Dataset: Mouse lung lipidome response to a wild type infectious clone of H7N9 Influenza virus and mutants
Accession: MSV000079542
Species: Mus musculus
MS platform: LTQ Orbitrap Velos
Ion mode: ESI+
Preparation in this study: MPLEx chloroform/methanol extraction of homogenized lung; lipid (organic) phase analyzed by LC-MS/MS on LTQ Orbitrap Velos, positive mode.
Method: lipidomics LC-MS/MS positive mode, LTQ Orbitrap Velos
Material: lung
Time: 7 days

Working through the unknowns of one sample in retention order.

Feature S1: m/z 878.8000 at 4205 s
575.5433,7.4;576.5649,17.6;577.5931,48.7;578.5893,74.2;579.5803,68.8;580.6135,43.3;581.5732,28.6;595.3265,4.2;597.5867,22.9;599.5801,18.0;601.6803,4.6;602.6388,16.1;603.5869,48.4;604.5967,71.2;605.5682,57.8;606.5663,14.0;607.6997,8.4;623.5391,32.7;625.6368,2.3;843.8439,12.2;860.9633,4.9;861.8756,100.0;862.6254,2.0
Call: Ion formula probably C55H106NO6+. What was isolated is the M+2 isotope of that ion.

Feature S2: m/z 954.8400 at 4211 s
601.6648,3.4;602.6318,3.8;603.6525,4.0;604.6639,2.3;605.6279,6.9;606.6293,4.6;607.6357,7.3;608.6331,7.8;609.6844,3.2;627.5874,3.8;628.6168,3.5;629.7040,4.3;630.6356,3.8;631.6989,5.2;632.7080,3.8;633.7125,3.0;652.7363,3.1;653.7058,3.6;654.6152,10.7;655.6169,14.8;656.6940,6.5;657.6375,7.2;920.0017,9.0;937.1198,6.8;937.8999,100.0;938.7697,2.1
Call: Ion formula probably C61H112NO6+. Some main peaks are unassigned, so the spectrum may be mixed.

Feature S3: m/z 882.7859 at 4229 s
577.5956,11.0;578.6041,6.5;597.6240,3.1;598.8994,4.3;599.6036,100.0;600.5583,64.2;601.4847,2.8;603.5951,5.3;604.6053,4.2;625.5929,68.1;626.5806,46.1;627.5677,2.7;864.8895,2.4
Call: Ion formula probably C57H104NO5+. A better scan would help confirm this.

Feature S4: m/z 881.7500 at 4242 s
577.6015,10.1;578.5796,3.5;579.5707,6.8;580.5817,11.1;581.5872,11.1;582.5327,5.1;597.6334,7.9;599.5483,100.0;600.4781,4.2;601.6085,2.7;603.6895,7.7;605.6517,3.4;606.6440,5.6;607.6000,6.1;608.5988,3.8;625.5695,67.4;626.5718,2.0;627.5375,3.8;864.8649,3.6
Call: The ion is C55H102NaO6+. A better scan would help confirm this.

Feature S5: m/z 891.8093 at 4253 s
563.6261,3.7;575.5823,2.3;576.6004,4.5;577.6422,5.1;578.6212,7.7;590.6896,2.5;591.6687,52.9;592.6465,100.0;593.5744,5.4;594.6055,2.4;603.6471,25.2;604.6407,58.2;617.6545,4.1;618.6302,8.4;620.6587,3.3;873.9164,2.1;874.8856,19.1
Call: Ion formula probably C56H108NO6+. What was isolated is the M+1 isotope of that ion.

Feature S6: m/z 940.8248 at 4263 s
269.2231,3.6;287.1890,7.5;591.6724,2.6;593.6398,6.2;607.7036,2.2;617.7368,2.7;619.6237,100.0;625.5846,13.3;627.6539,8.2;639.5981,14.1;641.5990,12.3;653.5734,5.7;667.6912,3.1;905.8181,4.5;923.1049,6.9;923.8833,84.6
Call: Ion formula probably C60H110NO6+.

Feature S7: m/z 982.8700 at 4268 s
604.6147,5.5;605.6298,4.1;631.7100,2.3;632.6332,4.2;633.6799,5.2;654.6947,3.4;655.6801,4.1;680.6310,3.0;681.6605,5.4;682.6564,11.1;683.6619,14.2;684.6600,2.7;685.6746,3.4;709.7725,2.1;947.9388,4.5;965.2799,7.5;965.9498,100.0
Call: Ion formula probably C63H116NO6+. A better scan would help confirm this. Some main peaks are unassigned, so the spectrum may be mixed.

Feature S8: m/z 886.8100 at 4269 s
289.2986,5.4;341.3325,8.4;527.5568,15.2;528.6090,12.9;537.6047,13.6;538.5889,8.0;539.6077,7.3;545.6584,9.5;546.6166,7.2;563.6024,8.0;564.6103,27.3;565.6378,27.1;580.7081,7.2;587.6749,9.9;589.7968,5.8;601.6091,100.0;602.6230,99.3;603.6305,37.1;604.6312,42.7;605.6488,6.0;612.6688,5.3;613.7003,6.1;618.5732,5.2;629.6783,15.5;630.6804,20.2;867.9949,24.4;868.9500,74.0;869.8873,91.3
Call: Ion formula probably C57H106NO5+. What was isolated is the M+2 isotope of that ion.

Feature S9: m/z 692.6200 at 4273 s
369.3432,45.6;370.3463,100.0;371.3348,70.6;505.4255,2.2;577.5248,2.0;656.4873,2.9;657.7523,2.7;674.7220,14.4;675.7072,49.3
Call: Ion formula probably C47H80NO2+. What was isolated is the M+2 isotope of that ion.

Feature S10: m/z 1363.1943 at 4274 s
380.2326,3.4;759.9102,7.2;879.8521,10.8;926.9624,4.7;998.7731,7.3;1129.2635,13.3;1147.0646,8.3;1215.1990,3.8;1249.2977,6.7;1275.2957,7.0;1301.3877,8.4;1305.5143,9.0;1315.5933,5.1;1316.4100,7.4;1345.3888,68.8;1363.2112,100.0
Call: Ion formula probably C94H156NO4+. Another ion of the same compound would help confirm this.

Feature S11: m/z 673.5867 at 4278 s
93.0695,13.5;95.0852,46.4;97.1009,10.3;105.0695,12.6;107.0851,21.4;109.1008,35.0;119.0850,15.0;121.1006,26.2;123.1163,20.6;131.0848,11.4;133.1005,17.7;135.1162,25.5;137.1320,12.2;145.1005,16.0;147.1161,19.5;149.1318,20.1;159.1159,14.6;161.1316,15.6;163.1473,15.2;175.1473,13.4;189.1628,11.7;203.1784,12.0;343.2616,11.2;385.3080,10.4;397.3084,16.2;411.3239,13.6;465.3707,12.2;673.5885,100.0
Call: Ion formula probably C47H77O2+. (p = 0.54).
Peak assignments: 93.0695 C7H9+; 95.0852 C7H11+; 97.1009 C7H13+; 105.0695 C8H9+; 107.0851 C8H11+; 109.1008 C8H13+; 119.0850 C9H11+; 121.1006 C9H13+; 123.1163 C9H15+; 131.0848 C10H11+; 133.1005 C10H13+; 135.1162 C10H15+; 137.1320 C10H17+; 145.1005 C11H13+; 147.1161 C11H15+; 149.1318 C11H17+; 159.1159 C12H15+; 161.1316 C12H17+; 163.1473 C12H19+; 175.1473 C13H19+; 189.1628 C14H21+; 203.1784 C15H23+; 343.2616 C23H35O2+; 385.3080 C26H41O2+; 397.3084 C27H41O2+; 411.3239 C28H43O2+; 465.3707 C32H49O2+; 673.5885 C47H77O2+ precursor

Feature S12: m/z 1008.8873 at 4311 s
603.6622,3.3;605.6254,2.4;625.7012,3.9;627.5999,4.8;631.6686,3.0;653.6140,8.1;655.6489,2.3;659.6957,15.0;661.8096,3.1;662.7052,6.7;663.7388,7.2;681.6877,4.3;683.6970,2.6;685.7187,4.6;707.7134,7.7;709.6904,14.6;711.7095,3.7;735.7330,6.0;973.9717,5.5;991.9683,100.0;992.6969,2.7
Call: Ion formula probably C65H118NO6+. Some main peaks are unassigned, so the spectrum may be mixed.

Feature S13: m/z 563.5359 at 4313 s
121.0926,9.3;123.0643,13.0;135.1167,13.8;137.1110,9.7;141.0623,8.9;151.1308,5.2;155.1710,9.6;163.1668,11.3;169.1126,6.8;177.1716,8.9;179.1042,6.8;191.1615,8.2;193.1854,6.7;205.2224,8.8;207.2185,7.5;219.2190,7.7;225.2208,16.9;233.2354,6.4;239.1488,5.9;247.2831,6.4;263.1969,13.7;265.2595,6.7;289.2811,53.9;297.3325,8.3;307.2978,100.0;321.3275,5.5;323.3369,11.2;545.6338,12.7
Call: Ion formula probably C37H71O3+. (p = 0.75).
Peak assignments: 135.1167 C10H15+; 225.2208 C15H29O+; 307.2978 C21H39O+

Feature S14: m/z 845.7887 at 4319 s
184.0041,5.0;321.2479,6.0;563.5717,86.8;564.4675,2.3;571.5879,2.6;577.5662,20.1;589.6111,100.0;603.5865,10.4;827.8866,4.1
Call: Ion formula probably C55H105O5+. Another ion of the same compound would help confirm this.

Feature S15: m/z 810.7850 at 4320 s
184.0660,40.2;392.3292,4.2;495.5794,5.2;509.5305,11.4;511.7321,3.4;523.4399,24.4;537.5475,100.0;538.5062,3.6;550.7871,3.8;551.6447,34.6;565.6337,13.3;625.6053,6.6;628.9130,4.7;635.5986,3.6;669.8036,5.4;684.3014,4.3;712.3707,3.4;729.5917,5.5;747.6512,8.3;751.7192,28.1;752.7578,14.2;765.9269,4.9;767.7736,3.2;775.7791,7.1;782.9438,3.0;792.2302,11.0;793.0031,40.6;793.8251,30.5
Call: Ion formula probably C51H104NO5+. A better scan would help confirm this.

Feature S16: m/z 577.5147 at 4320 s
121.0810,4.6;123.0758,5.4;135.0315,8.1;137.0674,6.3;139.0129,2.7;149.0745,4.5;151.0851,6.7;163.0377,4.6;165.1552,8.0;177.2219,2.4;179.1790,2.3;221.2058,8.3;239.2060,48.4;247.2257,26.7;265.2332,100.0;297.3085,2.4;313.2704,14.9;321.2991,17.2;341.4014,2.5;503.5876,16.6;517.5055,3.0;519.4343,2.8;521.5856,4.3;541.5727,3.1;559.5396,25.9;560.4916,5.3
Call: The ion is C37H69O4+. A better scan would help confirm this.

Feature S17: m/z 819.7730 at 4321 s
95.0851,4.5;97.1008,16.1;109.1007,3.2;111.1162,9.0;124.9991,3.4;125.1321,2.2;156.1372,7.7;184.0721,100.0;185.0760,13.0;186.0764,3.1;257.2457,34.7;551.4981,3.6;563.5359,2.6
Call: Small ions: 111.1162 C8H15+, 97.1008 C7H13+.

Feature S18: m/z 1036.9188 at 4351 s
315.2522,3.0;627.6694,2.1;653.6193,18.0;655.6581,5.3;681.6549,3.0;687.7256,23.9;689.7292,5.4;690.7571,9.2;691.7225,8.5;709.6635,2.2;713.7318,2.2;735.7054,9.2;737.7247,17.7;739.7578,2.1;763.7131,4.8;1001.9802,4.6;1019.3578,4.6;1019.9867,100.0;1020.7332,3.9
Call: Ion formula probably C67H122NO6+. Some main peaks are unassigned, so the spectrum may be mixed.

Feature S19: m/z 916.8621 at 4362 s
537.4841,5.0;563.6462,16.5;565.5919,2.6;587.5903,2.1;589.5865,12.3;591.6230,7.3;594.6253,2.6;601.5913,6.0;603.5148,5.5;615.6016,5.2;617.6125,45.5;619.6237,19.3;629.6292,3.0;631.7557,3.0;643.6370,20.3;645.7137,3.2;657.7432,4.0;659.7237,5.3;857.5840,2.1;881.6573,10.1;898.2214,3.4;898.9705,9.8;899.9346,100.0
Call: Ion formula probably C59H114NO5+.
